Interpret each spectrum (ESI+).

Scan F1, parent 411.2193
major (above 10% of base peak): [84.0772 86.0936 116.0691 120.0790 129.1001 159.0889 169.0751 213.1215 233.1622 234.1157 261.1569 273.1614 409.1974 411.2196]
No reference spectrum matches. Formula: undetermined. Small ions: 116.0691 C5H10NO2+. RT 2.9 min.

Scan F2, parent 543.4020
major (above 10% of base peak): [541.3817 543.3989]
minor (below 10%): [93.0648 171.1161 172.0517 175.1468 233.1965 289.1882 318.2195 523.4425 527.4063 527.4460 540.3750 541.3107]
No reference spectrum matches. Formula: undetermined. Small ions: 171.1161 C13H15+. RT 11.6 min.

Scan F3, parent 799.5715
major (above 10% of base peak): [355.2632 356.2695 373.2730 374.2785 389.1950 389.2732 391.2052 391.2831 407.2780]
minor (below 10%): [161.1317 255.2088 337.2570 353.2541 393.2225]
Tentative composition C48H79O9+. RT 5.8 min.

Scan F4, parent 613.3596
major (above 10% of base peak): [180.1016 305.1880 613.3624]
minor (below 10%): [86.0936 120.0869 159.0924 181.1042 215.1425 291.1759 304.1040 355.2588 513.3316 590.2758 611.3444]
Tentative composition C33H49N4O7+. A better scan would help confirm this. RT 5.0 min.
Peaks:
  180.1016 C10H14NO2+
  215.1425 C15H19O+
  305.1880 C22H25O+
  355.2588 C19H35N2O4+
  513.3316 C30H45N2O5+ (loss of C3H4N2O2)
  613.3624 C33H49N4O7+ precursor

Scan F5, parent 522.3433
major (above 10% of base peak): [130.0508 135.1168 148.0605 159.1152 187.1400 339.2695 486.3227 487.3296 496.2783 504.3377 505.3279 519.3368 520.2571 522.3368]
The ion is C29H48NO7+. RT 5.8 min.

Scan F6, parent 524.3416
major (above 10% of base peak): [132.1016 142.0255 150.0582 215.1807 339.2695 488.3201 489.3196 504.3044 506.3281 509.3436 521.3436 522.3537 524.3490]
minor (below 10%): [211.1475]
The ion is C29H50NO5S+. Likely class: Steroids and steroid derivatives. RT 6.7 min.
Ranked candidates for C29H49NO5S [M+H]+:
  Met-CDCA, CSCCC(NC(=O)CCC(C)C1CCC2C3C(O)CC4CC(O)CCC4(C)C3CCC12C)C(=O)O, p=9%
  Met-DCA, CSCCC(NC(=O)CCC(C)C1CCC2C3CCC4CC(O)CCC4(C)C3CC(O)C12C)C(=O)O, p=6%
  not listed, p=85%
Peaks:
  132.1016 C6H14NO2+
  142.0255 C6H6O4+•
  150.0582 C5H12NO2S+
  211.1475 C16H19+
  215.1807 C13H27S+
  339.2695 C21H39OS+ (loss of C8H11NO4)
  506.3281 C29H48NO4S+ (loss of H2O)

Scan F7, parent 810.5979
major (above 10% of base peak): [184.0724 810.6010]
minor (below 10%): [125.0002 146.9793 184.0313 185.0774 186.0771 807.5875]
Ion C46H85NO8P+, likely [M+H]+ of C46H84NO8P; structure open. Likely class: Glycerophospholipids. A better scan would help confirm this. RT 11.0 min.
Peaks:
  184.0724 C5H15NO4P+
  810.6010 C46H85NO8P+ precursor

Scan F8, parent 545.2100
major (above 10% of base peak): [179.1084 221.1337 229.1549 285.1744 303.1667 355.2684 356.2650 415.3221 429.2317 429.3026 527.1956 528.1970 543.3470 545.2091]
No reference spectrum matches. Formula: undetermined. Losses from the precursor: H2O to 527.1956. RT 4.8 min.

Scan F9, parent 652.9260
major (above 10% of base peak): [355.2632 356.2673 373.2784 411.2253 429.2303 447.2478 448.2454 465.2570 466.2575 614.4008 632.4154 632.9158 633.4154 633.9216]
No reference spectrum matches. Formula: undetermined. Losses from the precursor: HF to 632.9158. RT 5.1 min.

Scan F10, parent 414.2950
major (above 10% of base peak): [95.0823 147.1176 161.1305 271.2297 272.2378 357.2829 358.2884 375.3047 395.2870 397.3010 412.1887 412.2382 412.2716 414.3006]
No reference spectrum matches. Formula: undetermined. RT 6.1 min.

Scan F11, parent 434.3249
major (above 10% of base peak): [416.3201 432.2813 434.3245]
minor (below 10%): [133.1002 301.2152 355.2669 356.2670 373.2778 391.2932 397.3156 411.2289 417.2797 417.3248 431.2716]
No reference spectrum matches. Formula: undetermined. Small ions: 133.1002 C10H13+. RT 5.4 min.

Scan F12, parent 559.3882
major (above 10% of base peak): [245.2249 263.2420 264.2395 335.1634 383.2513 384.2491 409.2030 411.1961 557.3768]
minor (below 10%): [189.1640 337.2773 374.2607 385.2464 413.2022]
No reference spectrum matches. Formula: undetermined. RT 9.2 min.

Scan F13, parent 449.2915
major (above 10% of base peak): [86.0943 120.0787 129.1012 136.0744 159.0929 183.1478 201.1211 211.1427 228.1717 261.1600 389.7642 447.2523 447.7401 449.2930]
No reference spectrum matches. Formula: undetermined. RT 2.9 min.

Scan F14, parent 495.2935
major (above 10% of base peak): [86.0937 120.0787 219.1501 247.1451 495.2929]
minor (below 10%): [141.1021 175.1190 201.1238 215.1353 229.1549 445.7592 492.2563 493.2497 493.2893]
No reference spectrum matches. Formula: undetermined. Small ions: 141.1021 C7H13N2O+. RT 3.4 min.

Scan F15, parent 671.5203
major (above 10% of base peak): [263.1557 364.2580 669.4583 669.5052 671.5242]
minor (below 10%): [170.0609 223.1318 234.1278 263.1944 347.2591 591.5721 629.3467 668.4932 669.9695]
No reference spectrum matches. Formula: undetermined. RT 12.9 min.

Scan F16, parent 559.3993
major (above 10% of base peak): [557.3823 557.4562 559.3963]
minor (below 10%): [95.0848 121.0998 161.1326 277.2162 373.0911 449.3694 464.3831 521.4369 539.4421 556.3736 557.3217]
Tentative composition C34H55O6+. RT 10.7 min.

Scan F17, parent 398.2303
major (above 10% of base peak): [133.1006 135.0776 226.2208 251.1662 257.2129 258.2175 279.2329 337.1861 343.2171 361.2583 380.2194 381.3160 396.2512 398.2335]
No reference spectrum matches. Formula: undetermined. Small ions: 133.1006 C10H13+. RT 5.8 min.

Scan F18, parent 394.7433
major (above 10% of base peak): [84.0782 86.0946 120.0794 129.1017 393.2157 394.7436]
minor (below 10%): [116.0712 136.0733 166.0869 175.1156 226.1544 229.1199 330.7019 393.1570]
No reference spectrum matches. Formula: undetermined. Small ions: 129.1017 C6H13N2O+, 120.0794 C8H10N+. RT 2.4 min.

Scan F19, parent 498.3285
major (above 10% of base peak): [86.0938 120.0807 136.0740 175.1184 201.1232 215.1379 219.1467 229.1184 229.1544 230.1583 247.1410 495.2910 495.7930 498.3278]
Tentative composition C24H44N5O6+. RT 3.4 min.
Peaks:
  120.0807 C8H10N+
  175.1184 C6H15N4O2+
  201.1232 C9H17N2O3+
  215.1379 C10H19N2O3+
  219.1467 C11H17N5+•
  229.1544 C11H21N2O3+
  498.3278 C24H44N5O6+ precursor

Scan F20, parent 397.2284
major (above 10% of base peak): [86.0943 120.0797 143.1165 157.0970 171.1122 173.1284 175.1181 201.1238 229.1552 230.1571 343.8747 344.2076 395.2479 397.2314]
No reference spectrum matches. Formula: undetermined. Small ions: 120.0797 C8H10N+. RT 3.0 min.

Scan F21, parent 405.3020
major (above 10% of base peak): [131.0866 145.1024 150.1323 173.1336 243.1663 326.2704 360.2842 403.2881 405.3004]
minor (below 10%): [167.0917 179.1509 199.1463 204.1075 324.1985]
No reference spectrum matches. Formula: undetermined. RT 9.4 min.

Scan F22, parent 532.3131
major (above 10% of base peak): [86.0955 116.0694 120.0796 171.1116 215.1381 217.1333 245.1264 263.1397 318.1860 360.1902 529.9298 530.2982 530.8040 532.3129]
Tentative composition C27H42N5O6+. RT 3.7 min.
Peaks:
  86.0955 C5H12N+
  116.0694 C5H10NO2+
  120.0796 C8H10N+
  171.1116 C8H15N2O2+
  215.1381 C10H19N2O3+
  217.1333 C13H17N2O+
  245.1264 C14H17N2O2+
  263.1397 C17H17N3+•
  360.1902 C19H26N3O4+ (loss of C8H16N2O2)
  532.3129 C27H42N5O6+ precursor

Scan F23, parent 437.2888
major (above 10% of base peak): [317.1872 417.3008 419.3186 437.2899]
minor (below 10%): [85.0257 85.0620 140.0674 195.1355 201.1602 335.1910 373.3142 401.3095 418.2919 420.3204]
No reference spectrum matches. Formula: undetermined. Losses from the precursor: HCl to 401.3095. RT 8.6 min.

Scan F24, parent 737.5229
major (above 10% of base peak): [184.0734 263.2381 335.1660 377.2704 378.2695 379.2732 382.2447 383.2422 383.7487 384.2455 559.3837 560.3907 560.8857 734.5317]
Tentative composition C41H74N2O7P+. RT 9.3 min.

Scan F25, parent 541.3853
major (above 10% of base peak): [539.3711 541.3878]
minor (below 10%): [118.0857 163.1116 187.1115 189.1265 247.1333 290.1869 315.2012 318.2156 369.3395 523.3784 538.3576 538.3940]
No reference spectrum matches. Formula: undetermined. Small ions: 163.1116 C11H15O+, 118.0857 C5H12NO2+. RT 10.4 min.

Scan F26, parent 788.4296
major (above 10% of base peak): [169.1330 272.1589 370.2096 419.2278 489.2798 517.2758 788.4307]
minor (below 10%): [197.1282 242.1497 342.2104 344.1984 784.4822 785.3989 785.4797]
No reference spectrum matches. Formula: undetermined. Small ions: 169.1330 C9H17N2O+. RT 3.5 min.

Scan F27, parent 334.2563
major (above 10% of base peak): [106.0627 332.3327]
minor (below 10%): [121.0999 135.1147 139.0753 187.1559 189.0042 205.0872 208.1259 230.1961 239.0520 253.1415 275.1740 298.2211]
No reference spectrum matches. Formula: undetermined. Small ions: 121.0999 C9H13+. RT 12.0 min.

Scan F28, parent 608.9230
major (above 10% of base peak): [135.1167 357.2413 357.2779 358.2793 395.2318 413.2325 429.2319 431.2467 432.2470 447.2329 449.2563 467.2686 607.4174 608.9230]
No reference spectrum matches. Formula: undetermined. Small ions: 135.1167 C10H15+. RT 6.9 min.

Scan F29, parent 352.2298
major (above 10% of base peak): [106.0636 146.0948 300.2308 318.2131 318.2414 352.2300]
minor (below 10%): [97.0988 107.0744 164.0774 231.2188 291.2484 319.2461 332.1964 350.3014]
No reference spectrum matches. Formula: undetermined. Losses from the precursor: H2S to 318.2414. Small ions: 146.0948 C10H12N+. RT 7.5 min.

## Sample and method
Organism: Mus musculus
MS platform: maXis
Study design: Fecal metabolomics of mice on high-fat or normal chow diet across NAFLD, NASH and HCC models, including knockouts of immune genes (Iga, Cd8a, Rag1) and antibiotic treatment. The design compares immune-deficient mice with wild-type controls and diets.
Antibiotics: none
Strain: C57Bl/6
Method: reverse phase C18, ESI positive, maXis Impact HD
Treatment: high-fat diet
Genotype: Iga knockout
Material: feces
Health: NASH, HCC, no IgA
Extract: ethanol-water (9:1)
Time: 11 months
Data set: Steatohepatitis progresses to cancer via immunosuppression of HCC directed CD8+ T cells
